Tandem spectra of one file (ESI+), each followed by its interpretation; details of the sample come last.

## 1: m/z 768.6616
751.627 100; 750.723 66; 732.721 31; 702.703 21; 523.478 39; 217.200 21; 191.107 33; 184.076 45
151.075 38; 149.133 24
Small ions: 149.133 C11H17+. tR 574 s.

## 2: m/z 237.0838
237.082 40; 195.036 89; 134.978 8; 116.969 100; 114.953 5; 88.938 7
Probably not a sample metabolite as such: calcium adduct ion, CaC8H21O3S+. tR 581 s.

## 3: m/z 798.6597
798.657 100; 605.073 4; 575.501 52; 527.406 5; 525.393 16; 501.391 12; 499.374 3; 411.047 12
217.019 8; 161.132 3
Ion formula probably C50H88NO6+. tR 567 s.
Peak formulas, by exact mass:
161.132 C12H17+
499.374 C32H51O4+
501.391 C32H53O4+
525.393 C34H53O4+
527.406 C34H55O4+
575.501 C37H67O4+
798.657 C50H88NO6+ precursor

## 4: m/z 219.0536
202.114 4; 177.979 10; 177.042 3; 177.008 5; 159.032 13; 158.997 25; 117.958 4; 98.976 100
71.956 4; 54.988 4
Likely metal adduct ion. tR 581 s.

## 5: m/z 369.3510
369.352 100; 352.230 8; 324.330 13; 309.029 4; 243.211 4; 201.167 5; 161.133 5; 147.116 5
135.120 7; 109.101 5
Ion formula probably C27H45+. tR 553 s.

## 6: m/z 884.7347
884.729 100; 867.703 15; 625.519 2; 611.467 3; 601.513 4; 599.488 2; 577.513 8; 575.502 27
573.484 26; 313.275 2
Ion formula probably C55H98NO7+. tR 580 s.
Peak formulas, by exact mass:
313.275 C19H37O3+
573.484 C37H65O4+
575.502 C37H67O4+
599.488 C35H67O7+
611.467 C39H63O5+
625.519 C41H69O4+
867.703 C55H95O7+ loss of NH3
884.729 C55H98NO7+ precursor

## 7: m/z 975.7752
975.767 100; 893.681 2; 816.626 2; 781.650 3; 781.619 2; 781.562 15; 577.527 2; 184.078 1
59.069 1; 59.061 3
Ion formula probably C61H103N2O7+. This ion alone may not settle the call. tR 578 s.

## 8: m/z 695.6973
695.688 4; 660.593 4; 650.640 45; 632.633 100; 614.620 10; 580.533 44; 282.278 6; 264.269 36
Ion formula probably C44H91N2O3+. tR 541 s.
Peak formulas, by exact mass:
264.269 C18H34N+
282.278 C18H36NO+
614.620 C42H80NO+ loss of C2H11NO2
632.633 C42H82NO2+ loss of C2H9NO
650.640 C42H84NO3+ loss of C2H7N

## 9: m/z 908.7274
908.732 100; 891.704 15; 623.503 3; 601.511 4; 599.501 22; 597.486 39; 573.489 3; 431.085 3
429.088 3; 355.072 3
Likely formula C57H94O7 ([M+NH4]+, ion C57H98NO7+). Likely class: Glycerolipids. tR 568 s.
Peak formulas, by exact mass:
573.489 C37H65O4+
597.486 C39H65O4+
599.501 C39H67O4+
623.503 C41H67O4+
891.704 C57H95O7+ loss of NH3
908.732 C57H98NO7+ precursor

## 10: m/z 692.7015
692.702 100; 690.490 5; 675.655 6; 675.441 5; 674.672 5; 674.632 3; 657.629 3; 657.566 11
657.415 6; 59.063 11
Ion formula probably C44H90N3O2+. This ion alone may not settle the call. tR 541 s.

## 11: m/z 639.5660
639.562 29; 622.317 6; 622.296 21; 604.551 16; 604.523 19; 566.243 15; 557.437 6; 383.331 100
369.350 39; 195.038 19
Ion formula probably C43H75O3+. This ion alone may not settle the call. tR 574 s.
Peak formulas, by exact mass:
369.350 C27H45+
383.331 C27H43O+

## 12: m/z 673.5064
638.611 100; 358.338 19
Likely inorganic or metal-containing ion. This scan alone may not settle the call. tR 558 s.

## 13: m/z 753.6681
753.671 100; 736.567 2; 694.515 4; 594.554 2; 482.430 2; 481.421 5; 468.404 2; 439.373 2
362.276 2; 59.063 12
The ion is C45H89N2O6+. This ion alone may not settle the call. tR 574 s.

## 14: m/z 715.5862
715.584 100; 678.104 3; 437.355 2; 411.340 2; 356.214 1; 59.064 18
Ion formula probably C43H80NaO6+. This ion alone may not settle the call. tR 556 s.

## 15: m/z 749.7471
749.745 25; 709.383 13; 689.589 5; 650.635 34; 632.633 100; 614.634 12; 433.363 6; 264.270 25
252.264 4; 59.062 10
Likely the lipid Cer 48:2;O2 (C48H93NO3, [M+NH4]+). tR 541 s.
Peak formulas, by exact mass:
264.270 C18H34N+
632.633 C42H82NO2+
749.745 C48H97N2O3+ precursor

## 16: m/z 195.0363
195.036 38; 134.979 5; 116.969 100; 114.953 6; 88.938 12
Likely inorganic or metal-containing ion. tR 579 s.

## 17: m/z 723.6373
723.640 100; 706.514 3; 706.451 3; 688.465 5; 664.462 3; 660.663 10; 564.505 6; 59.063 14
Ion formula probably C47H83N2O3+. This ion alone may not settle the call. tR 557 s.

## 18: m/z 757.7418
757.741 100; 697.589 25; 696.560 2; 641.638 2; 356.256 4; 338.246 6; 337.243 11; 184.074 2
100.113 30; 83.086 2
Small ions: 100.113 C6H14N+, 83.086 C6H11+. tR 559 s.

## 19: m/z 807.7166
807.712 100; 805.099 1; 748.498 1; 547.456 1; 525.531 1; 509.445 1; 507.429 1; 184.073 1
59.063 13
Ion formula probably C49H95N2O6+. This ion alone may not settle the call. tR 589 s.

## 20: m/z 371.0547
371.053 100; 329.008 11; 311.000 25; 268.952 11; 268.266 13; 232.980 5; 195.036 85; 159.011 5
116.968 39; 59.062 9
Likely metal adduct ion. This scan alone may not settle the call. tR 579 s.

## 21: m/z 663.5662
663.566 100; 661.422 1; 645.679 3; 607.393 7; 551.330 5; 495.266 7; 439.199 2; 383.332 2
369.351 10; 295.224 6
Likely formula C45H74O3 ([M+H]+, ion C45H75O3+). tR 564 s.

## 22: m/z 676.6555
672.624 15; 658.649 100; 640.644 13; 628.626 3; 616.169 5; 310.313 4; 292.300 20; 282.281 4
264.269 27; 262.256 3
Tentatively the lipid Cer 44:2;O2 (C44H85NO3, [M+H]+). tR 538 s.
Peak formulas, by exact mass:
264.269 C18H34N+
282.281 C18H36NO+
292.300 C20H38N+
658.649 C44H84NO2+ loss of H2O

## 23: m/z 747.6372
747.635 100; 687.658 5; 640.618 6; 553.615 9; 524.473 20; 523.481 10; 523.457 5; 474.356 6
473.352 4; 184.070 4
Likely the lipid SM 37:0;O2 (C42H87N2O6P, [M+H]+). This scan alone may not settle the call. tR 557 s.
Peak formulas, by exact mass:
523.457 C28H64N2O4P+
523.481 C32H63N2O3+
747.635 C42H88N2O6P+ precursor

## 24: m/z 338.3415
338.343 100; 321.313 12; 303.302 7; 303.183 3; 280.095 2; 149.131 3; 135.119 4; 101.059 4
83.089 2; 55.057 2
Likely the lipid FA 22:1 amide (C22H43NO, [M+H]+). tR 551 s.

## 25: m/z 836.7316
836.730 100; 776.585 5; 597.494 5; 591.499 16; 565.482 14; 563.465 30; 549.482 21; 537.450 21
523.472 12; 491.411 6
Likely formula C51H94O7 ([M+NH4]+, ion C51H98NO7+). Likely class: Glycerolipids. tR 557 s.
Peak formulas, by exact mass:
491.411 C31H55O4+
523.472 C33H63O4+
537.450 C33H61O5+
563.465 C35H63O5+
565.482 C35H65O5+
591.499 C37H67O5+
836.730 C51H98NO7+ precursor

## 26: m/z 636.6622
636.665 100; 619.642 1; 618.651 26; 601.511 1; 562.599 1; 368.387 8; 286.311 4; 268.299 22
[M+H]+ of C42H85NO2; a weak lead is N-[(2S,3R)-3-hydroxyoctadecan-2-yl]tetracosanamide, CCCCCCCCCCCCCCCCCCCCCCCC(=O)NC(C)C(O)CCCCCCCCCCCCCCC or something close to it. tR 564 s.
Peak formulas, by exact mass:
268.299 C18H38N+
286.311 C18H40NO+
368.387 C24H50NO+
618.651 C42H84NO+ loss of H2O
636.665 C42H86NO2+ precursor
Possible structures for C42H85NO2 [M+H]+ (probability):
N-[(2S,3R)-3-hydroxyoctadecan-2-yl]tetracosanamide, CCCCCCCCCCCCCCCCCCCCCCCC(=O)NC(C)C(O)CCCCCCCCCCCCCCC, p=0.53
N-(1-hydroxyoctadecan-2-yl)tetracosanamide, CCCCCCCCCCCCCCCCCCCCCCCC(=O)NC(CO)CCCCCCCCCCCCCCCC, p=0.05
not listed, p=0.42

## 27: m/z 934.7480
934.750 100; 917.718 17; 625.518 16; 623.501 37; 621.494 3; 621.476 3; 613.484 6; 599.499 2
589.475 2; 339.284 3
Likely formula C59H96O7 ([M+NH4]+, ion C59H100NO7+). Likely class: Glycerolipids. tR 578 s.
Peak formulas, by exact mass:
599.499 C39H67O4+
613.484 C39H65O5+
621.476 C37H65O7+
623.501 C41H67O4+
625.518 C41H69O4+
917.718 C59H97O7+ loss of NH3
934.750 C59H100NO7+ precursor

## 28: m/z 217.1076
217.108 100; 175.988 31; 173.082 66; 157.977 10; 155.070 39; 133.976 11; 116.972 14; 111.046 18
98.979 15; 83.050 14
Tentatively Lactone G (AA-DEG), O=C1CCCCC(=O)OCCOCCO1 (C10H16O5, [M+H]+). tR 581 s.

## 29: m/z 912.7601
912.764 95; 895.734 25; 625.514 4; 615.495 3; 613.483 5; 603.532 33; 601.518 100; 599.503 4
Ion formula probably C57H102NO7+. tR 592 s.
Peak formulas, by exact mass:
599.503 C39H67O4+
601.518 C39H69O4+
603.532 C39H71O4+
613.483 C39H65O5+
895.734 C57H99O7+ loss of NH3
912.764 C57H102NO7+ precursor

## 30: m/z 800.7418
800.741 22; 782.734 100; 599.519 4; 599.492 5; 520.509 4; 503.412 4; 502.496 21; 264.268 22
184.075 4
Likely formula C52H97NO4 ([M+H]+, ion C52H98NO4+). tR 569 s.
Peak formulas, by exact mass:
264.268 C18H34N+
502.496 C34H64NO+
503.412 C32H55O4+
520.509 C34H66NO2+
782.734 C52H96NO3+ loss of H2O
800.741 C52H98NO4+ precursor
Possible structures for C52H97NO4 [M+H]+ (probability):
CCCCCC=CCC=CCCCCCCCC(=O)OCC(NC(=O)CCCCCCCCCCCCCCC)C(O)C=CCCCCCCCCCCCCC (in silico), p=0.18
not listed, p=0.82

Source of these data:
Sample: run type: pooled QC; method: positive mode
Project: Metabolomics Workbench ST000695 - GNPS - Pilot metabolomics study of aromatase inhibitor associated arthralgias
